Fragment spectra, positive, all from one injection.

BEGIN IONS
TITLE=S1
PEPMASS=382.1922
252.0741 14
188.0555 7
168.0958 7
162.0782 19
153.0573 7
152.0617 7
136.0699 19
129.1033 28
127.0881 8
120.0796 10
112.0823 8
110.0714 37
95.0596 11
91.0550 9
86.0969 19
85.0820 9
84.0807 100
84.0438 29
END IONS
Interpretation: Fragments with one fitting formula: 86.0969 C5H12N+, 84.0807 C5H10N+. Commonly read as 86.0969 (leucine or isoleucine immonium), 84.0807 (lysine or pipecolate immonium), though other structures fit. Candidate ion formulas, none certain: C22H25FN3O2+ (86% of fragment height). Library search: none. Elutes at 2.3 min.

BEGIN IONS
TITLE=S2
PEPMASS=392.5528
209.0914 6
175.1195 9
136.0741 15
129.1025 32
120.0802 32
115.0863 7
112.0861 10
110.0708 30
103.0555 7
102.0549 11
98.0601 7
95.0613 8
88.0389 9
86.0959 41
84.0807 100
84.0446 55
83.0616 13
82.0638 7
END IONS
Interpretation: Fragments with one fitting formula: 115.0863 C5H11N2O+, 102.0549 C4H8NO2+, 95.0613 C5H7N2+, 88.0389 C3H6NO2+, 86.0959 C5H12N+, 84.0807 C5H10N+, 83.0616 C4H7N2+. Commonly read as 86.0959 (leucine or isoleucine immonium), 84.0807 (lysine or pipecolate immonium), though other structures fit. No formula scored well. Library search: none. Elutes at 2.3 min.

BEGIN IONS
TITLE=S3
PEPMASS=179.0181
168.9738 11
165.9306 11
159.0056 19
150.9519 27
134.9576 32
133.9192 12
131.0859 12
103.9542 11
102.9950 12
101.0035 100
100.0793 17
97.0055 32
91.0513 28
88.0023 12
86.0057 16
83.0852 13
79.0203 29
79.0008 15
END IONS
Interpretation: No formula scored well. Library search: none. Elutes at 2.0 min.

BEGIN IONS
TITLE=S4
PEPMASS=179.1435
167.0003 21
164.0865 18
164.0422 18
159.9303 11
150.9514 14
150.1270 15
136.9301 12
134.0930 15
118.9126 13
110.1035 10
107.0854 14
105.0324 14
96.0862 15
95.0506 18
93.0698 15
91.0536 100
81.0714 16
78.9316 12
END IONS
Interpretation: Tentative composition C12H19O+. Elutes at 2.9 min.

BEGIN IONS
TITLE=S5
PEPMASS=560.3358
542.3311 10
185.0765 8
184.0739 100
124.9995 38 C2H6O4P+
104.1069 30 C5H14NO+
98.9841 10 H4O4P+
86.0959 68 C5H12N+
END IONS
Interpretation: Likely formula C28H50NO8P ([M+H]+, ion C28H51NO8P+). Likely class: Glycerophospholipids. Elutes at 3.2 min.

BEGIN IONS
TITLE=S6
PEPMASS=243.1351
197.1318 13
173.0971 13
167.0065 11
154.1164 12
149.0994 14
129.0794 12
120.9825 12
109.1006 10 C8H13+
103.9738 14
100.0766 19 C5H10NO+
100.0197 17
99.0668 11
86.0970 24 C5H12N+
85.0289 100 C4H5O2+
84.0817 20 C5H10N+
84.0432 35 C4H6NO+
83.0641 18
80.0496 13 C5H6N+
END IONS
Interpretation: Tentative composition C11H19N2O4+. Likely class: Carboxylic acids and derivatives. Elutes at 2.5 min.

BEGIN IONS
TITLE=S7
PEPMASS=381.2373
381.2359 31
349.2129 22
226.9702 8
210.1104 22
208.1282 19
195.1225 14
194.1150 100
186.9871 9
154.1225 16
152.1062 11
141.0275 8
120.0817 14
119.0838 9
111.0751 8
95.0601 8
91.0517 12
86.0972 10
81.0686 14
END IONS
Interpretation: Losses from the precursor: CH4O to 349.2129. Fragments with one fitting formula: 86.0972 C5H12N+. Candidate ion formulas, none certain: C20H33N2O5+ (85% of fragment height). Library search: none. Elutes at 2.6 min.

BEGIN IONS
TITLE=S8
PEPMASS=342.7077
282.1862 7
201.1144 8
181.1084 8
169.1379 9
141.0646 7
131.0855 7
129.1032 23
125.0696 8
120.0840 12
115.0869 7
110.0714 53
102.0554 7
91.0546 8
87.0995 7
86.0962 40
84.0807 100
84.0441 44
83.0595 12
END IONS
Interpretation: Fragments with one fitting formula: 115.0869 C5H11N2O+, 102.0554 C4H8NO2+, 86.0962 C5H12N+, 84.0807 C5H10N+. Commonly read as 86.0962 (leucine or isoleucine immonium), 84.0807 (lysine or pipecolate immonium), though other structures fit. No formula scored well. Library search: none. Elutes at 2.3 min.

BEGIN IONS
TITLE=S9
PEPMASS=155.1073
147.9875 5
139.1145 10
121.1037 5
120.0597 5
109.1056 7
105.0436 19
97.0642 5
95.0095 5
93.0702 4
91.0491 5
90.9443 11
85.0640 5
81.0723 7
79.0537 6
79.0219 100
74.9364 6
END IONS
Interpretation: Tentative composition C9H15O2+. Much of the strong signal is not assigned to this ion. Elutes at 2.5 min.

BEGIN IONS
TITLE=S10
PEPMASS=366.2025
201.1252 11
178.1340 10 C10H16N3+
157.1076 10
141.0997 11
136.0748 10 C8H10NO+
130.0859 10 C6H12NO2+
129.1027 31 C6H13N2O+
120.0815 22 C8H10N+
112.0863 11 C5H10N3+
111.0773 11
110.0709 84 C5H8N3+
103.0555 16 C8H7+
102.0530 11
93.0441 15 C5H5N2+
86.0967 42 C5H12N+
84.0808 100 C5H10N+
84.0436 42 C4H6NO+
83.0603 12 C4H7N2+
END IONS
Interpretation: Likely formula C18H27N3O5 ([M+H]+, ion C18H28N3O5+). A better scan would help confirm this. Elutes at 2.3 min.
Chance of each structure for C18H27N3O5 [M+H]+: Leu-Ser-Phe, CC(C)CC(N)C(=O)NC(CO)C(=O)NC(Cc1ccccc1)C(=O)O (13%); Leu-Phe-Ser, CC(C)CC(N)C(=O)NC(Cc1ccccc1)C(=O)NC(CO)C(=O)O (3%); other (84%)

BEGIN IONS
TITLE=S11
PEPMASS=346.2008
187.1465 23 C14H19+
187.1091 17 C8H15N2O3+
150.0522 17 C3H8N3O4+
141.1021 32 C7H13N2O+
129.1014 30 C6H13N2O+
127.0324 23
120.0807 57 C8H10N+
116.0702 20 C5H10NO2+
110.0720 57 C5H8N3+
98.0999 20
93.0709 19 C7H9+
88.0383 19 C3H6NO2+
86.0958 77 C5H12N+
84.0803 100 C5H10N+
84.0446 66 C4H6NO+
83.0860 23 C6H11+
81.0684 26 C6H9+
79.0543 17 C6H7+
END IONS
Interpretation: Tentative composition C15H28N3O6+. The call may need more than this one scan. Elutes at 2.4 min.
Chance of each structure for C15H27N3O6 [M+H]+: Val-Glu-Val, CC(C)C(N)C(=O)NC(CCC(=O)O)C(=O)NC(C(=O)O)C(C)C (15%); Glu-Val-Val, CC(C)C(NC(=O)C(NC(=O)C(N)CCC(=O)O)C(C)C)C(=O)O (6%); other (79%)

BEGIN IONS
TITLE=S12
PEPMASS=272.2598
254.2491 100 C16H32NO+ (loss of H2O)
254.2113 72
236.2356 27 C16H30N+ (loss of 2 H2O)
208.2055 51 C14H26N+ (loss of C2H8O2)
195.1389 20
138.1284 21 C9H16N+
124.1144 19
109.1015 56 C8H13+
95.0878 33
94.0741 36
93.0694 52 C7H9+
91.0538 34 C7H7+
86.0607 42 C4H8NO+
83.0864 30 C6H11+
83.0487 27 C5H7O+
82.0645 25 C5H8N+
81.0693 87 C6H9+
79.0546 27 C6H7+
END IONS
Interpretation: Likely formula C16H33NO2 ([M+H]+, ion C16H34NO2+). Elutes at 3.1 min.

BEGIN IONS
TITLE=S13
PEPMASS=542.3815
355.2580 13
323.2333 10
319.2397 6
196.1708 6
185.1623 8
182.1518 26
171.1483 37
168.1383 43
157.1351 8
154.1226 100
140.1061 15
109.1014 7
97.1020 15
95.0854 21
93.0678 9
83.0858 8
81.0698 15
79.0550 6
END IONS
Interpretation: Fragments with one fitting formula: 97.1020 C7H13+, 83.0858 C6H11+, 79.0550 C6H7+. No formula scored well. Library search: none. Elutes at 2.8 min.

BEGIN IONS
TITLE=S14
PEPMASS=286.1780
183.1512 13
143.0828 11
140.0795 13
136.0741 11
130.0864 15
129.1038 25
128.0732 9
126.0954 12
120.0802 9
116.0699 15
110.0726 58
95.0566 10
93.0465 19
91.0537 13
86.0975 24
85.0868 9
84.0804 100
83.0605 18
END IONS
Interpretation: Fragments with one fitting formula: 116.0699 C5H10NO2+, 86.0975 C5H12N+, 84.0804 C5H10N+. Commonly read as 86.0975 (leucine or isoleucine immonium), 84.0804 (lysine or pipecolate immonium), though other structures fit. No formula scored well. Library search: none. Elutes at 2.4 min.

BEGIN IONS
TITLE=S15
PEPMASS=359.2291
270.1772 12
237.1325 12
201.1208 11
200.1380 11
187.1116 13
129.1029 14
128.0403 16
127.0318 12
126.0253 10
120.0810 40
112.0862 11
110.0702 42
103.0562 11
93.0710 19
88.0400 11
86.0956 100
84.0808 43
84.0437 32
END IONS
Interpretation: Fragments with one fitting formula: 93.0710 C7H9+, 88.0400 C3H6NO2+, 86.0956 C5H12N+, 84.0808 C5H10N+. Commonly read as 86.0956 (leucine or isoleucine immonium), 84.0808 (lysine or pipecolate immonium), though other structures fit. Candidate ion formulas, none certain: C16H31N4O5+ (84% of fragment height). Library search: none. Elutes at 2.4 min.

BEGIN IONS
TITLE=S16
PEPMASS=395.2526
395.2498 44 C19H36N2NaO5+ precursor
364.2316 20
363.2250 100 C18H32N2NaO4+ (loss of CH4O)
222.1467 5
193.1359 4 C11H17N2O+
86.0970 8 C5H12N+
81.0709 4 C6H9+
END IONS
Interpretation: Tentative composition C19H36N2NaO5+. A better scan would help confirm this. Elutes at 2.7 min.

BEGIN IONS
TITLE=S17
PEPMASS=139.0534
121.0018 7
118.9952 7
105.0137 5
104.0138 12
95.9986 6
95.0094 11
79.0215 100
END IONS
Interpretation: Candidate ion formulas, none certain: C3H11N2O2S+ (51% of fragment height). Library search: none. Elutes at 2.0 min.

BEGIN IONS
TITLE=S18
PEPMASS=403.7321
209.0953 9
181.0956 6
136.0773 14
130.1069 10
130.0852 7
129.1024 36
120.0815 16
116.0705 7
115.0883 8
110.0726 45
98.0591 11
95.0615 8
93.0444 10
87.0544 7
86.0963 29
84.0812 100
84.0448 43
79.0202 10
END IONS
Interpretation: Fragments with one fitting formula: 116.0705 C5H10NO2+, 115.0883 C5H11N2O+, 95.0615 C5H7N2+, 87.0544 C3H7N2O+, 86.0963 C5H12N+, 84.0812 C5H10N+. Commonly read as 86.0963 (leucine or isoleucine immonium), 84.0812 (lysine or pipecolate immonium), though other structures fit. No formula scored well. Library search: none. Elutes at 2.3 min.

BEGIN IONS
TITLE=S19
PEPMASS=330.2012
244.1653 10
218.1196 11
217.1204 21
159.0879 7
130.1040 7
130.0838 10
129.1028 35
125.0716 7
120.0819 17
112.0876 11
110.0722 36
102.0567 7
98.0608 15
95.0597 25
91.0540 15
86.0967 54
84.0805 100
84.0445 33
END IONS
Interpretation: Fragments with one fitting formula: 102.0567 C4H8NO2+, 86.0967 C5H12N+, 84.0805 C5H10N+. Commonly read as 86.0967 (leucine or isoleucine immonium), 84.0805 (lysine or pipecolate immonium), though other structures fit. Candidate ion formulas, none certain: C15H28N3O5+ (90% of fragment height). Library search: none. Elutes at 2.3 min.

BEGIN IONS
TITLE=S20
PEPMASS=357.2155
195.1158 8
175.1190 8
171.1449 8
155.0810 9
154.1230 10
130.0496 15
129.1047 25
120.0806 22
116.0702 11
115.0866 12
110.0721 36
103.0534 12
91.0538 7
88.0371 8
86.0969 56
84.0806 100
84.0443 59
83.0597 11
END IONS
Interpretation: Fragments with one fitting formula: 116.0702 C5H10NO2+, 115.0866 C5H11N2O+, 86.0969 C5H12N+, 84.0806 C5H10N+. Commonly read as 86.0969 (leucine or isoleucine immonium), 84.0806 (lysine or pipecolate immonium), though other structures fit. Candidate ion formulas, none certain: C21H29N2O3+ (84% of fragment height). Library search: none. Elutes at 2.3 min.

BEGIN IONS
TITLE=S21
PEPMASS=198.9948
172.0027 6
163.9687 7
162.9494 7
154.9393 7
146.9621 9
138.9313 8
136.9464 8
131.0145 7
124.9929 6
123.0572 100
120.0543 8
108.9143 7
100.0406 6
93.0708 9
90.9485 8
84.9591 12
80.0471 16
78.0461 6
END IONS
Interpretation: No formula scored well. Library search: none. Elutes at 2.2 min.

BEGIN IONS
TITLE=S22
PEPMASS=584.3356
566.3222 9 C30H49NO7P+ (loss of H2O)
185.0760 6
184.0733 100 C5H15NO4P+
125.0001 43 C2H6O4P+
104.1082 5 C5H14NO+
98.9834 4 H4O4P+
86.0964 41 C5H12N+
END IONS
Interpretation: A weak lead: LPC 22:6;O, C30H50NO8P, [M+H]+. Elutes at 3.2 min.

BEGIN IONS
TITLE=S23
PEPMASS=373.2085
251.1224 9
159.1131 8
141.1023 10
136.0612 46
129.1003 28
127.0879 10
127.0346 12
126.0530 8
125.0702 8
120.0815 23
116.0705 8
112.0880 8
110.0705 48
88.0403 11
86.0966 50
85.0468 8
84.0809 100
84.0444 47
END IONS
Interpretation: Fragments with one fitting formula: 116.0705 C5H10NO2+, 88.0403 C3H6NO2+, 86.0966 C5H12N+, 84.0809 C5H10N+. Commonly read as 86.0966 (leucine or isoleucine immonium), 84.0809 (lysine or pipecolate immonium), though other structures fit. No formula scored well. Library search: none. Elutes at 2.3 min.

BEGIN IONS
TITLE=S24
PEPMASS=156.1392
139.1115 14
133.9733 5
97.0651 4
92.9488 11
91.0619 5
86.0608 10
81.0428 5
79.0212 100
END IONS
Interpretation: Tentative composition C9H18NO+. Much of the strong signal is not assigned to this ion. Elutes at 2.6 min.

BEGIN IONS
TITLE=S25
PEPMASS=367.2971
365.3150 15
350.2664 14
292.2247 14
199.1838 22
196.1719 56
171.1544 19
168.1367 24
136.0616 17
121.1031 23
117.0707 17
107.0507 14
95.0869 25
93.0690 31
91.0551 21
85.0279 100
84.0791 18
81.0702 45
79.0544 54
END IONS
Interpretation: Fragments with one fitting formula: 121.1031 C9H13+, 95.0869 C7H11+, 84.0791 C5H10N+. Commonly read as 84.0791 (lysine or pipecolate immonium), though other structures fit. Candidate ion formulas, none certain: C21H39N2O3+ (83% of fragment height). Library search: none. Elutes at 3.2 min.

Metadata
MS platform: maXis
Preparation in this study: Tissue homogenized with a bead in 50% methanol (aqueous), then 3:1 dichloromethane:methanol (organic). Kinetex C8 column, water/acetonitrile with 0.1% formic acid, maXis Impact HD QTOF, positive mode, data-dependent MS/MS.
Method: aqueous extract
Run type: pooled QC
Data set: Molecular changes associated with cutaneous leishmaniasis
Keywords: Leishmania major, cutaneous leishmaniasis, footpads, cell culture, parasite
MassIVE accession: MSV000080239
